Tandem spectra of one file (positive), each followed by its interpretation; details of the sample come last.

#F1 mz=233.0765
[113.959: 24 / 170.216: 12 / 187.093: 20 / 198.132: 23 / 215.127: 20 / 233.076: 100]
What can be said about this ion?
Ion formula probably C11H14NaO4+. A better scan would help confirm this. Retention time: 106 s.

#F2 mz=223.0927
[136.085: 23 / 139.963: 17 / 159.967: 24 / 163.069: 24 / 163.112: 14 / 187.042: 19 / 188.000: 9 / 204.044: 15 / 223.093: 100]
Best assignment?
Ion formula probably C10H16NaO4+. A better scan would help confirm this. Retention time: 113 s.

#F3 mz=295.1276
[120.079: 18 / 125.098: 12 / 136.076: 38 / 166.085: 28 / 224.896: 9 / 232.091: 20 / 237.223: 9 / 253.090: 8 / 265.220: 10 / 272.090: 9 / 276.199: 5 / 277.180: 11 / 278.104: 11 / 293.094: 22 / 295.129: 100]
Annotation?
Tentatively Glutamylphenylalanine, NC(CCC(=O)NC(Cc1ccccc1)C(=O)O)C(=O)O or a related isomer (C14H18N2O5, [M+H]+). Retention time: 115 s.

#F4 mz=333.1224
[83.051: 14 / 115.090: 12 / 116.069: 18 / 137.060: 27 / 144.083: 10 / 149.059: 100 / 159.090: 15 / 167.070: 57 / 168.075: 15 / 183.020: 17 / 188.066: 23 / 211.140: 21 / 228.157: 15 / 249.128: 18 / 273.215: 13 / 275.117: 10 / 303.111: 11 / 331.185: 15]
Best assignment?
Mass differences fit CH2O to 303.111. Small ions: 116.069 C5H10NO2+. Retention time: 130 s.

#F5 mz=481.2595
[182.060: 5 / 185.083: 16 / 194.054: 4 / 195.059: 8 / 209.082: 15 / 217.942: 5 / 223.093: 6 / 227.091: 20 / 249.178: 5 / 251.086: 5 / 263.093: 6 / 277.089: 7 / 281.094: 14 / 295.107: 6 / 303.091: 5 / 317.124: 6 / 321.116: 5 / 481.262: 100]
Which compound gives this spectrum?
Ion formula probably C20H42NaO11+. Another ion of the same compound would help confirm this. Retention time: 135 s.

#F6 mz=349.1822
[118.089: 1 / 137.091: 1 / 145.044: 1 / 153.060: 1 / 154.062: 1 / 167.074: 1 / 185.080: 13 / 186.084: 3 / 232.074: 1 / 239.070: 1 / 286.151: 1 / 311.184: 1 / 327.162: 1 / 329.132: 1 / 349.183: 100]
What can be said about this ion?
Tentatively heptaethylene glycol, OCCOCCOCCOCCOCCOCCOCCO (C14H30O8, [M+Na]+). Another ion of the same compound would help confirm this. Confidence 0.56. Retention time: 136 s.
Peaks: 349.183 C14H30NaO8+ (precursor); 185.080 C9H13O4+

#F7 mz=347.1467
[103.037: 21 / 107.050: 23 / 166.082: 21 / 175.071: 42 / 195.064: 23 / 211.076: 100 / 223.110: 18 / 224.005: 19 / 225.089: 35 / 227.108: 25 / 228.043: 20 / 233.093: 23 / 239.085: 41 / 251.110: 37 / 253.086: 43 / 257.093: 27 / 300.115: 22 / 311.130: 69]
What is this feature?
Ion formula probably C19H23O6+. A better scan would help confirm this. Retention time: 150 s.

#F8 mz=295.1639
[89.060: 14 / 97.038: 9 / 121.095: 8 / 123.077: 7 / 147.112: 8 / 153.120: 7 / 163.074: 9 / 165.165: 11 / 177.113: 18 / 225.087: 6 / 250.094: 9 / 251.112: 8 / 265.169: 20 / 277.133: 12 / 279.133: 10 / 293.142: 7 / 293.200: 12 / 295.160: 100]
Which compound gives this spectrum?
Small ions: 147.112 C6H15N2O2+, 89.060 C4H9O2+. Often a marker: 89.060 (polyethylene glycol unit); isomers are possible. Retention time: 175 s.

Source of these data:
Source: Homo sapiens
MS platform: maXis
Preparation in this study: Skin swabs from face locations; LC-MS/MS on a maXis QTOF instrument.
Sample metadata: material: facial skin swab; time: day 1, 4 hours after first use; treatment: Colgate facial cleanser
Project: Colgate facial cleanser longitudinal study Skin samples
